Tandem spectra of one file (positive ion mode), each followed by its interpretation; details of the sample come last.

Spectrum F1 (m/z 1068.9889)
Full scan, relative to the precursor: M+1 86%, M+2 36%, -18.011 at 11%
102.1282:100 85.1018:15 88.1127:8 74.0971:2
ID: Ion formula probably C69H130NO6+. This spectrum alone may not be enough to confirm it. Confidence 0.77. Eluted at 29.1 min. CE 30.
Peak formulas, by exact mass: 85.1018 C6H13+

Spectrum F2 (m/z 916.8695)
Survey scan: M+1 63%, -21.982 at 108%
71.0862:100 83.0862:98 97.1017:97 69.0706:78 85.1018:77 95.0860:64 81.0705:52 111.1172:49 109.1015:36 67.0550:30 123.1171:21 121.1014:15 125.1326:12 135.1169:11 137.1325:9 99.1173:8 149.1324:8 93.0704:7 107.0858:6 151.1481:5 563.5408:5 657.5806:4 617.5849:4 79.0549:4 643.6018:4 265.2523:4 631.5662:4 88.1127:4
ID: Ion formula probably C59H114NO5+. Eluted at 29.2 min. CE 30.
Peak formulas, by exact mass: 643.6018 C43H79O3+ | 617.5849 C41H77O3+ | 563.5408 C37H71O3+ | 265.2523 C18H33O+ | 151.1481 C11H19+ | 149.1324 C11H17+ | 137.1325 C10H17+ | 135.1169 C10H15+ | 125.1326 C9H17+ | 123.1171 C9H15+ | 121.1014 C9H13+ | 111.1172 C8H15+ | 109.1015 C8H13+ | 107.0858 C8H11+ | 99.1173 C7H15+ | 97.1017 C7H13+ | 95.0860 C7H11+ | 93.0704 C7H9+ | 85.1018 C6H13+ | 83.0862 C6H11+ | 81.0705 C6H9+ | 79.0549 C6H7+ | 71.0862 C5H11+ | 69.0706 C5H9+ | 67.0550 C5H7+

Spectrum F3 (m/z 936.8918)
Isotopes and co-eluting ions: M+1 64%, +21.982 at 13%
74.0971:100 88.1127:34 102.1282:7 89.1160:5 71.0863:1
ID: Small ions: 102.1282 C6H16N+, 88.1127 C5H14N+, 74.0971 C4H12N+. Formula: undetermined. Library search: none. Eluted at 29.3 min. CE 30.

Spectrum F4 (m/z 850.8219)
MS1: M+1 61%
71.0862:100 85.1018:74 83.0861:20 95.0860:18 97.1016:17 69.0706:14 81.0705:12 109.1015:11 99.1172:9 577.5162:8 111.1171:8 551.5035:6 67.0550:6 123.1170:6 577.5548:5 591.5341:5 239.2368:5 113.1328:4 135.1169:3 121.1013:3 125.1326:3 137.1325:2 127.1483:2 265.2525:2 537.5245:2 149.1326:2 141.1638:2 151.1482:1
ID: Likely formula C54H104O5 ([M+NH4]+, ion C54H108NO5+). Confidence 0.89. Eluted at 29.1 min. CE 30.
Peak formulas, by exact mass: 577.5548 C38H73O3+ | 551.5035 C35H67O4+ | 239.2368 C16H31O+ | 123.1170 C9H15+ | 113.1328 C8H17+ | 111.1171 C8H15+ | 109.1015 C8H13+ | 99.1172 C7H15+ | 97.1016 C7H13+ | 95.0860 C7H11+ | 85.1018 C6H13+ | 83.0861 C6H11+ | 81.0705 C6H9+ | 71.0862 C5H11+ | 69.0706 C5H9+ | 67.0550 C5H7+

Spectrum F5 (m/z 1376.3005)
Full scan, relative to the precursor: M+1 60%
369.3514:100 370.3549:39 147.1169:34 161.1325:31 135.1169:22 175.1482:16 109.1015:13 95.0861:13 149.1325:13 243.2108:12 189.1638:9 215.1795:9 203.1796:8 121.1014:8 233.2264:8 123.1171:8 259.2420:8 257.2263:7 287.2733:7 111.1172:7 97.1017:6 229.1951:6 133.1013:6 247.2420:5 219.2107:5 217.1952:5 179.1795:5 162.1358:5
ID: Small ions: 161.1325 C12H17+, 149.1325 C11H17+, 147.1169 C11H15+, 135.1169 C10H15+, 133.1013 C10H13+, 123.1171 C9H15+, 121.1014 C9H13+, 111.1172 C8H15+, 109.1015 C8H13+, 97.1017 C7H13+, 95.0861 C7H11+. Formula: undetermined. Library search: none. Eluted at 29.3 min. CE 30.

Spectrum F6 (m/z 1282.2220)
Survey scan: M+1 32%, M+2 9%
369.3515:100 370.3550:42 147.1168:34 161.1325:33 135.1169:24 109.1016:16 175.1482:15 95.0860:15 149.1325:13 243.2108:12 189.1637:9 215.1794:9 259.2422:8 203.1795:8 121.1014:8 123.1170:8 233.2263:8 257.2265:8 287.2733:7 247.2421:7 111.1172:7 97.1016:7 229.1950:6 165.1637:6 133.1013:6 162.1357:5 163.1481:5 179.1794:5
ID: Small ions: 165.1637 C12H21+, 163.1481 C12H19+, 161.1325 C12H17+, 149.1325 C11H17+, 147.1168 C11H15+, 135.1169 C10H15+, 133.1013 C10H13+, 123.1170 C9H15+, 121.1014 C9H13+, 111.1172 C8H15+, 109.1016 C8H13+, 97.1016 C7H13+, 95.0860 C7H11+. Formula: undetermined. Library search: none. Eluted at 29.0 min. CE 30.

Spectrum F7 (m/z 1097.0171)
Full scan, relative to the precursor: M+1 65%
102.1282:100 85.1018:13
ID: Ion formula probably C71H134NO6+. Confidence 0.56. Eluted at 29.2 min. CE 30.
Peak formulas, by exact mass: 85.1018 C6H13+

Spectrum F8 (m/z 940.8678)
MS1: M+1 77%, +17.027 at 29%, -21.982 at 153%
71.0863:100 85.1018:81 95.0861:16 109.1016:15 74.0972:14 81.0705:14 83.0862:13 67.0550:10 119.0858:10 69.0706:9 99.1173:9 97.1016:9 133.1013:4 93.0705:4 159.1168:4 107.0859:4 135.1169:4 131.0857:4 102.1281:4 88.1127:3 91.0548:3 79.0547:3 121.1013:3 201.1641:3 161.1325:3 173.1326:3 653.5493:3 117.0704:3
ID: Ion formula probably C61H114NO5+. Eluted at 29.2 min. CE 30.
Peak formulas, by exact mass: 133.1013 C10H13+ | 119.0858 C9H11+ | 109.1016 C8H13+ | 99.1173 C7H15+ | 97.1016 C7H13+ | 95.0861 C7H11+ | 93.0705 C7H9+ | 85.1018 C6H13+ | 83.0862 C6H11+ | 81.0705 C6H9+ | 71.0863 C5H11+ | 69.0706 C5H9+ | 67.0550 C5H7+

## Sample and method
Species: Homo sapiens
Instrument: Thermo Q Exactive Orbitrap
Sample: extract: methanol/MTBE/water lipid extraction (upper MTBE phase); material: pancreatic cancer cells; strain: MiaPaCa-2; chromatography: Reversed phase; Cadenza CD-C18 HPLC column (3.0 μm) 2.0 mm i.d. x 150 mm length (Imtakt, CD025)
Title: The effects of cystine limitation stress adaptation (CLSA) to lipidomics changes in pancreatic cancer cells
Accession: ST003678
